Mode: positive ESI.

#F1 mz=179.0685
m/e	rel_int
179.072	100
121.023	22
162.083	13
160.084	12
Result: Ion formula probably C10H11O3+. This scan alone may not settle the call. Elutes at 315 s.

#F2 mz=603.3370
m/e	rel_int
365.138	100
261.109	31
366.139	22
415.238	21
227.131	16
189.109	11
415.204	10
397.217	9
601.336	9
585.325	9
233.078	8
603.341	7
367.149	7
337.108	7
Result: The ion is C30H51O12+. This scan alone may not settle the call. Much of the strong signal is not assigned to this ion. Elutes at 316 s.

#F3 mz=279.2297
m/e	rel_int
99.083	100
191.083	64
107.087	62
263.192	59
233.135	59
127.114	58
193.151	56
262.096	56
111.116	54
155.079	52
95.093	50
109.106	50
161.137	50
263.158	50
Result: The ion is C18H31O2+. This scan alone may not settle the call. Elutes at 316 s.

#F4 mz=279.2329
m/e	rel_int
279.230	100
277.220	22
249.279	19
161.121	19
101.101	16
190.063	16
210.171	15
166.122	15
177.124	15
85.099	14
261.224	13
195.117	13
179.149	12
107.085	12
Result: The ion is C18H31O2+. This scan alone may not settle the call. Much of the strong signal is not assigned to this ion. Elutes at 317 s.

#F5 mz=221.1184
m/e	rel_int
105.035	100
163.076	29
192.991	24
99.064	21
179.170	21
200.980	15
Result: The ion is C13H17O3+. This scan alone may not settle the call. Confidence 0.97. Elutes at 320 s.
Assigned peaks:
- 105.035 C7H5O+ (C6H12O2 lost)
- 163.076 C10H11O2+ (C3H6O lost)

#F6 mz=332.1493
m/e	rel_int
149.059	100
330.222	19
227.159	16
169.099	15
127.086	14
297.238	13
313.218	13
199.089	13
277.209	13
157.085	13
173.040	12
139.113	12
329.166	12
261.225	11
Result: Ion formula probably C18H22NO5+. This scan alone may not settle the call. Elutes at 321 s.

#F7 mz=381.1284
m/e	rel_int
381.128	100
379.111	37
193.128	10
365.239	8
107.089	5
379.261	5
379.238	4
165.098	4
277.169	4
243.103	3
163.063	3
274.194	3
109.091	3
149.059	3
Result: Ion formula probably C20H22NaO6+. Another ion of the same compound would help confirm this. Elutes at 322 s.

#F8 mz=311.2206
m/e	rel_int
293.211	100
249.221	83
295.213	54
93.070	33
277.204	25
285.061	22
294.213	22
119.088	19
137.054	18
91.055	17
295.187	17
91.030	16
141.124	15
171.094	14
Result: Ion formula probably C18H31O4+. Much of the strong signal is not assigned to this ion. Elutes at 322 s.

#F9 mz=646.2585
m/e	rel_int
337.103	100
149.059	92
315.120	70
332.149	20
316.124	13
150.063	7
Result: Ion formula probably C36H40NO10+. Another ion of the same compound would help confirm this. Confidence 0.50. Elutes at 325 s.
Assigned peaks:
- 149.059 C9H9O2+
- 332.149 C18H22NO5+

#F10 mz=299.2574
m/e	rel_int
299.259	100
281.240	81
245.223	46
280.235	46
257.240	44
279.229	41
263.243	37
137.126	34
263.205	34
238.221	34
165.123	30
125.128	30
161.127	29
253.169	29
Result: The ion is C18H35O3+. This scan alone may not settle the call. Much of the strong signal is not assigned to this ion. Elutes at 329 s.

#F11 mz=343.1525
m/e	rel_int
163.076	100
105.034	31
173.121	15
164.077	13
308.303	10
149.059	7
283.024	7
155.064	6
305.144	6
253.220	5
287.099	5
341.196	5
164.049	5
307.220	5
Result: [M+H]+ of C20H22O5; probably Di(propylene glycol) dibenzoate, CC(COCC(C)OC(=O)c1ccccc1)OC(=O)c1ccccc1 or a near isomer. Confidence 0.74. Elutes at 330 s.
Chance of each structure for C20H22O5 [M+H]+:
- Di(propylene glycol) dibenzoate, CC(COCC(C)OC(=O)c1ccccc1)OC(=O)c1ccccc1, p=0.48
- 2-(2-benzoyloxypropoxy)propyl benzoate, CC(COC(=O)c1ccccc1)OCC(C)OC(=O)c1ccccc1, p=0.08
- 3-(3-benzoyloxypropoxy)propyl benzoate, O=C(OCCCOCCCOC(=O)c1ccccc1)c1ccccc1, p=0.05
- not listed, p=0.39
Assigned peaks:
- 105.034 C7H5O+
- 149.059 C9H9O2+ (C11H14O3 lost)
- 163.076 C10H11O2+ (C10H12O3 lost)

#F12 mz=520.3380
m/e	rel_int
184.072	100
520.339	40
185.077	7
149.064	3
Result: Probably LPC 18:2, C26H50NO7P, as [M+H]+. Confidence 0.83. Elutes at 332 s.
Assigned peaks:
- 184.072 C5H15NO4P+
- 520.339 C26H51NO7P+ precursor

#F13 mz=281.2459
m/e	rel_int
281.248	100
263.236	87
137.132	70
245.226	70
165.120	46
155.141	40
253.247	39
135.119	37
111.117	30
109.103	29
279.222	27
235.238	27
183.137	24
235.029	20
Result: The ion is C18H33O2+. Elutes at 335 s.

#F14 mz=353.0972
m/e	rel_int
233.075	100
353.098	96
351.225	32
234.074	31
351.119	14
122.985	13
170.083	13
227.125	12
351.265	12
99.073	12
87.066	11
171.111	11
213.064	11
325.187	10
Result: Ion formula probably C18H18NaO6+. This scan alone may not settle the call. Much of the strong signal is not assigned to this ion. Elutes at 337 s.

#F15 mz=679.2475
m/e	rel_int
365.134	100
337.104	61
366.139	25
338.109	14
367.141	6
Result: Likely formula C19H20O5 ([2M+Na]+, ion C38H40NaO10+). Another ion of the same compound would help confirm this. Confidence 0.81. Elutes at 338 s.

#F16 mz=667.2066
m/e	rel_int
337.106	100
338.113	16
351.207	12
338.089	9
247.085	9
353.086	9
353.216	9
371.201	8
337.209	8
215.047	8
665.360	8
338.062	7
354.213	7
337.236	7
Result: Candidate ion formulas, none certain: C31H41O12P2+, score 0.23. Elutes at 338 s.

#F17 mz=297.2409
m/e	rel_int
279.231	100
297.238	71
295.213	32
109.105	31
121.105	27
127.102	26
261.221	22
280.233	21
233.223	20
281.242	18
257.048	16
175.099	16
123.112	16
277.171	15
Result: Neutral losses: H2O to 279.231, 2 H2O to 261.221. Elutes at 339 s.

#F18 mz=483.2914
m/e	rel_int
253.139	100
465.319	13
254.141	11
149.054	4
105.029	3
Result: Ion formula probably C24H44NaO8+. This scan alone may not settle the call. Confidence 0.79. Elutes at 339 s.
Assigned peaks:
- 253.139 C12H22NaO4+

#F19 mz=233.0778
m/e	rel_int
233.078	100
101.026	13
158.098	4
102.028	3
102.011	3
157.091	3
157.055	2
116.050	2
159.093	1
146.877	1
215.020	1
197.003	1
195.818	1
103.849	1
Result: Ion formula probably C11H14NaO4+. Another ion of the same compound would help confirm this. Elutes at 340 s.

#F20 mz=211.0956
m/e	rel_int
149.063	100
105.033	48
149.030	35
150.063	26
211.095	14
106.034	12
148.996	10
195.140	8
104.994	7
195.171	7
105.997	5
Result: The ion is C11H15O4+. This scan alone may not settle the call. Much of the strong signal is not assigned to this ion. Elutes at 342 s.

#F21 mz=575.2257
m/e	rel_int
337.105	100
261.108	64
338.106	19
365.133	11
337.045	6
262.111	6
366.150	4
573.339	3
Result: Ion formula probably C31H36NaO9+. Confidence 0.60. Elutes at 342 s.
Assigned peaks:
- 261.108 C13H18NaO4+
- 365.133 C20H22NaO5+

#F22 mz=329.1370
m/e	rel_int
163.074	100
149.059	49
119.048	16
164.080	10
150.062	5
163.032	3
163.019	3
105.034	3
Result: Tentatively 2-(2-benzoyloxyethoxy)ethyl 4-methylbenzoate, Cc1ccc(C(=O)OCCOCCOC(=O)c2ccccc2)cc1 (C19H20O5, [M+H]+). Likely class: Benzene and substituted derivatives. Confidence 0.61. Elutes at 344 s.
Chance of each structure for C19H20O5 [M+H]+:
- 2-(2-benzoyloxyethoxy)ethyl 4-methylbenzoate, Cc1ccc(C(=O)OCCOCCOC(=O)c2ccccc2)cc1, p=0.61
- not listed, p=0.39
Assigned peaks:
- 119.048 C8H7O+
- 149.059 C9H9O2+ (C10H12O3 lost)
- 163.074 C10H11O2+ (C9H10O3 lost)

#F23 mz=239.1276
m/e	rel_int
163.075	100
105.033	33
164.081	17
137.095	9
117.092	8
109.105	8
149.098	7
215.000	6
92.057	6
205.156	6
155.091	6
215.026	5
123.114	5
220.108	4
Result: Likely formula C13H18O4 ([M+H]+, ion C13H19O4+). This scan alone may not settle the call. Confidence 0.93. Elutes at 345 s.
Chance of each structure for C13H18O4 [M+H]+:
- 1-(2-hydroxypropoxy)propan-2-yl benzoate, CC(O)COCC(C)OC(=O)c1ccccc1, p=0.17
- 1-(1-hydroxypropan-2-yloxy)propan-2-yl benzoate, CC(CO)OCC(C)OC(=O)c1ccccc1, p=0.08
- 2-(2-hydroxypropoxy)propyl benzoate, CC(O)COC(C)COC(=O)c1ccccc1, p=0.08
- 3-(3-hydroxypropoxy)propyl benzoate, O=C(OCCCOCCCO)c1ccccc1, p=0.05
- 2-(1-hydroxypropan-2-yloxy)propyl benzoate, CC(CO)OC(C)COC(=O)c1ccccc1, p=0.04
- not listed, p=0.58
Assigned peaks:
- 105.033 C7H5O+ (C6H14O3 lost)
- 117.092 C6H13O2+ (C7H6O2 lost)
- 137.095 C9H13O+ (C4H6O3 lost)
- 163.075 C10H11O2+ (C3H8O2 lost)

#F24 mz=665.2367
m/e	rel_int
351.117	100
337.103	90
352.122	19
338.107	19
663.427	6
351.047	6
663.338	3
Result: Candidate ion formulas, none certain: C39H37O10+, score 0.23. Elutes at 346 s.

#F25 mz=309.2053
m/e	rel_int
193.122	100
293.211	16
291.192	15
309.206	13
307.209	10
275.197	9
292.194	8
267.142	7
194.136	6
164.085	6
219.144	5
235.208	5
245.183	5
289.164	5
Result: Ion formula probably C18H29O4+. Confidence 0.59. Elutes at 346 s.
Assigned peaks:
- 193.122 C12H17O2+ (C6H12O2 lost)
- 235.208 C16H27O+ (C2H2O3 lost)
- 309.206 C18H29O4+ precursor

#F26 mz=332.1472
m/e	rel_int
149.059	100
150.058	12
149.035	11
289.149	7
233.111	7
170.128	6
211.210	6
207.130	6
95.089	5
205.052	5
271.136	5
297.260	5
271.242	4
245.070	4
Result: Ion formula probably C18H22NO5+. Confidence 0.51. Elutes at 347 s.
Assigned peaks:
- 149.059 C9H9O2+ (C9H13NO3 lost)

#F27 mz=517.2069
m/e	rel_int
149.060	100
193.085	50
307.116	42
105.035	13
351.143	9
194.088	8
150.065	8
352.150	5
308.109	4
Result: Ion formula probably C27H33O10+. Likely class: Benzene and substituted derivatives. This scan alone may not settle the call. Confidence 0.84. Elutes at 348 s.
Chance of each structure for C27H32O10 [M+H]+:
- O=C(CCCC(=O)OCCOCCOC(=O)c1ccccc1)OCCOCCOC(=O)c1ccccc1 (in silico), p=0.11
- not listed, p=0.89
Assigned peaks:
- 105.035 C7H5O+
- 149.060 C9H9O2+
- 193.085 C11H13O3+
- 307.116 C16H19O6+
- 351.143 C18H23O7+ (C9H10O3 lost)

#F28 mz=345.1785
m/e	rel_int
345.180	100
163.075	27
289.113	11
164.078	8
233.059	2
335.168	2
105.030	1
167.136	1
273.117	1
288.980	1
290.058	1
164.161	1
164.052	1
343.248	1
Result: Likely formula C19H24N2O4 ([M+H]+, ion C19H25N2O4+). This scan alone may not settle the call. Confidence 0.72. Elutes at 349 s.
Assigned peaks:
- 105.030 C2H5N2O3+
- 163.075 C10H11O2+ (C9H14N2O2 lost)
- 345.180 C19H25N2O4+ precursor

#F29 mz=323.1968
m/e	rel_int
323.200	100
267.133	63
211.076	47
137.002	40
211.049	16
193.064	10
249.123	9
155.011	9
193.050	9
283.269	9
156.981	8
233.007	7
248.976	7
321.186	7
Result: Ion formula probably C15H32O5P+. This scan alone may not settle the call. Elutes at 350 s.

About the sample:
Source: Homo sapiens
Mass spectrometer: maXis
Sample: clinical group: deceased; material: skin swab; treatment: decomposition of donor body outdoors; method: reverse phase C18, positive ESI, maXis II; extract: 80% methanol
Study: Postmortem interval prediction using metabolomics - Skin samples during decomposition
